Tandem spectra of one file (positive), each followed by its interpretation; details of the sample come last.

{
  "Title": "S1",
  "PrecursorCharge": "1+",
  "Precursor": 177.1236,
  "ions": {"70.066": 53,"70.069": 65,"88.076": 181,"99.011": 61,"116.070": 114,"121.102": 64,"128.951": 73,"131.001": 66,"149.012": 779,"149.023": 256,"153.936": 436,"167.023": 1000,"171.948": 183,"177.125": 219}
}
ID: Unassigned. RT 0.9 min.

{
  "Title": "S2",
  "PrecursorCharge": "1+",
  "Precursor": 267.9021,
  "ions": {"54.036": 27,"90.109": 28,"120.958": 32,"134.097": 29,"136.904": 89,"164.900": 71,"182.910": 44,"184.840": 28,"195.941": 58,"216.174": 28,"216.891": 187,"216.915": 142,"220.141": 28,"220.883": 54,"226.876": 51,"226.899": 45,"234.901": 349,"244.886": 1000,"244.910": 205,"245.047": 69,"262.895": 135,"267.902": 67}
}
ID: Reads as inorganic or metal-containing ion. Confidence 0.80. RT 1.1 min.

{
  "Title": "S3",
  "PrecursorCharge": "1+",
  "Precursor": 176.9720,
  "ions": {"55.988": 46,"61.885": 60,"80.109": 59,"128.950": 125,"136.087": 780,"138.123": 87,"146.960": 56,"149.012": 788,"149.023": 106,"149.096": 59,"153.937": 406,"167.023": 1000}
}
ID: No confident match or formula. RT 1.6 min.

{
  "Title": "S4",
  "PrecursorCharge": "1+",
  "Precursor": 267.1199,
  "ions": {"50.075": 18,"82.031": 14,"88.032": 14,"117.054": [66, "C5H9O3+ (loss of C7H11NaO2)"],"123.041": [48, "C5H8NaO2+ (loss of C7H12O3)"],"126.113": 29,"126.888": 16,"132.929": 15,"133.085": [29, "C6H13O3+ (loss of C6H7NaO2)"],"142.971": 16,"170.976": 16,"179.104": [196, "C9H16NaO2+ (loss of C3H4O3)"],"191.067": [30, "C9H12NaO3+ (loss of C3H8O2)"],"209.078": [277, "C9H14NaO4+ (loss of C3H6O)"],"219.865": 19,"221.114": [34, "C11H18NaO3+ (loss of CH2O2)"],"227.266": 18,"243.888": 41,"249.109": [76, "C12H18NaO4+ (loss of H2O)"],"267.119": [1000, "precursor"]}
}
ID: Ion C12H20NaO5+, likely [M+Na]+ of C12H20O5; structure open. Confidence 0.86. RT 3.0 min.

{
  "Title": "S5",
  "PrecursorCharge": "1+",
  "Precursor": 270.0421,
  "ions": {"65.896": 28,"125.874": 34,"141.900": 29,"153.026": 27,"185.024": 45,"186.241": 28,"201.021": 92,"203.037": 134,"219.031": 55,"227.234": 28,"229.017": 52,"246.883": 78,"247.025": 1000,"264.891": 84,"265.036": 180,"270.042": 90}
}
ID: Reads as iron adduct ion (FeC10H16NO4+). Confidence 0.66. RT 3.8 min.

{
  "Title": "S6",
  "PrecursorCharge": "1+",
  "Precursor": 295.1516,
  "ions": {"73.904": 10,"119.022": 12,"123.041": [354, "C5H8NaO2+ (loss of C9H16O3)"],"125.021": [19, "C4H6NaO3+ (loss of C10H18O2)"],"137.058": [36, "C6H10NaO2+ (loss of C8H14O3)"],"163.073": [49, "C8H12NaO2+ (loss of C6H12O3)"],"179.067": 19,"179.104": [464, "C9H16NaO2+ (loss of C5H8O3)"],"180.076": 18,"195.100": 26,"207.135": [47, "C11H20NaO2+ (loss of C3H4O3)"],"212.066": 21,"221.114": [74, "C11H18NaO3+ (loss of C3H6O2)"],"223.094": [248, "C10H16NaO4+ (loss of C4H8O)"],"233.153": 15,"235.130": [68, "C12H20NaO3+ (loss of C2H4O2)"],"237.109": [69, "C11H18NaO4+ (loss of C3H6O)"],"253.880": 25,"265.105": 41,"272.876": 10,"277.140": [67, "C14H22NaO4+ (loss of H2O)"],"295.151": [1000, "precursor"]}
}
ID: Tentative composition C14H24NaO5+. Confidence 0.68. RT 5.8 min.

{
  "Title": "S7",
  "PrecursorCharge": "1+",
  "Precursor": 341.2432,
  "ions": {"62.051": 54,"92.987": 61,"104.142": 55,"154.122": [916, "C9H16NO+ (loss of C9H17NO3)"],"157.916": 63,"170.118": [71, "C9H16NO2+ (loss of C9H17NO2)"],"171.149": [1000, "C9H19N2O+ (loss of C9H14O3)"],"253.105": 66,"306.206": [76, "C18H28NO3+ (loss of H2O + NH3)"],"323.233": 109}
}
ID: Ion C18H33N2O4+, likely [M+H]+ of C18H32N2O4; structure open. Confidence 0.86. RT 5.8 min.

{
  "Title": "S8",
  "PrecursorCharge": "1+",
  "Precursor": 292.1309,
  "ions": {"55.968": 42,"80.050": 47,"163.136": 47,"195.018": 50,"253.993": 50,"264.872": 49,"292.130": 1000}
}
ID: The ion is C17H19NNaO2+. This ion alone may not settle the call. RT 7.9 min.

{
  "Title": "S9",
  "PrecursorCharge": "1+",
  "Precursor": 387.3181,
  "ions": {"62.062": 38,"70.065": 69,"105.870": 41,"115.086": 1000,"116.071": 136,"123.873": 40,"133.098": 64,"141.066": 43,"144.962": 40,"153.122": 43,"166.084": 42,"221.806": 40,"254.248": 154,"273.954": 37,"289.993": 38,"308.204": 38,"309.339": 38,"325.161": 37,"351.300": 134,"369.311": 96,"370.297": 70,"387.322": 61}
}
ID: Unknown. RT 8.3 min.

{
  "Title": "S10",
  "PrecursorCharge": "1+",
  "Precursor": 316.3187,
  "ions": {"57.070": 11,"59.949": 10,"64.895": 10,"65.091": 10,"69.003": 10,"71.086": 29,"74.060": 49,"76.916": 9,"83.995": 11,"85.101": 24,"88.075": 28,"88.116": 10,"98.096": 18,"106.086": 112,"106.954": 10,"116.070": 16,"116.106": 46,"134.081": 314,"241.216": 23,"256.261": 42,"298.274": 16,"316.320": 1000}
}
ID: Unassigned. RT 8.4 min.

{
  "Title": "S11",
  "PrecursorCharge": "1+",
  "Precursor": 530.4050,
  "ions": {"84.875": 23,"85.951": 22,"87.044": [56, "C4H7O2+"],"88.076": [42, "C4H10NO+"],"97.064": [338, "C6H9O+"],"101.059": [133, "C5H9O2+"],"109.065": [61, "C7H9O+"],"111.044": 23,"115.075": [630, "C6H11O2+"],"123.081": [65, "C8H11O+"],"125.060": [109, "C7H9O2+"],"165.091": [41, "C10H13O2+"],"166.897": 21,"167.924": 25,"169.086": [41, "C9H13O3+"],"270.279": [213, "C17H36NO+"],"288.289": [497, "C17H38NO2+"],"305.009": 23,"330.300": [1000, "C19H40NO3+"],"344.316": 44,"370.946": 23,"530.402": [63, "precursor"]}
}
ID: Tentative composition C29H56NO7+. Confidence 0.81. RT 8.7 min.

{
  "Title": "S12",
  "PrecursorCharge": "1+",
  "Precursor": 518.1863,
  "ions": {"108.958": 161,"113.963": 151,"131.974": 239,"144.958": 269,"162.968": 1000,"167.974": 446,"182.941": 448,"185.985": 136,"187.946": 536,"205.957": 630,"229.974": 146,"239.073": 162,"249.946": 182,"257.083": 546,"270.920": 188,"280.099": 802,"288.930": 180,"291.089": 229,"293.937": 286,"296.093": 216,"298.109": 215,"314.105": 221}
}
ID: Reads as iron adduct ion (FeC16H38N4O11+). Confidence 0.74. RT 10.0 min.

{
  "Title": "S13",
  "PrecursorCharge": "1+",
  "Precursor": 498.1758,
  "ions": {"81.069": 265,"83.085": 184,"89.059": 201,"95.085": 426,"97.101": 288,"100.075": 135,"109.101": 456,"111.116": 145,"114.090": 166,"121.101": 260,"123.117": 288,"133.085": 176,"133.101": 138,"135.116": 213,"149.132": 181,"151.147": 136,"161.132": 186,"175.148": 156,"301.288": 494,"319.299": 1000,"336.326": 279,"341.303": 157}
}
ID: Unassigned. RT 11.4 min.

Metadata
MS platform: LTQ Orbitrap Elite
Method: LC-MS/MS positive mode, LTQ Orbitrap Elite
Run type: blank
Title: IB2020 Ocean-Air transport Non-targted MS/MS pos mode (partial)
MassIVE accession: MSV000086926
